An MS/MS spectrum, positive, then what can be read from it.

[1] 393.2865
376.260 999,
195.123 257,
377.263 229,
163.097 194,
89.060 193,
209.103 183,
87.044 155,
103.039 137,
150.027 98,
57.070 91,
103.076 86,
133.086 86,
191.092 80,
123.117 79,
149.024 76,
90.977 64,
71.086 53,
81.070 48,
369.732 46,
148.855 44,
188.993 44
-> Tentative composition C21H37N4O3+. The call may need more than this one scan. Retention 347 s.
Chance of each structure for C21H33N3O3 [M+NH4]+: 0.43 CC(C)(C)C(=O)Nc1cc(NC(=O)C(C)(C)C)cc(NC(=O)C(C)(C)C)c1 | 0.57 other
Peak assignments: 376.260 C21H34N3O3+ (NH3 lost) | 149.024 C8H5O3+ | 123.117 C9H15+ | 103.076 C5H11O2+ | 103.039 C4H7O3+ | 87.044 C4H7O2+ | 81.070 C6H9+ | 71.086 C5H11+ | 57.070 C4H9+

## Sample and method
Organism: Mus musculus
Instrument: Q Exactive
Method: C18 positive mode DDA Q Exactive
Material: serum
Dataset: Maternal Infant Mouse Antibiotics
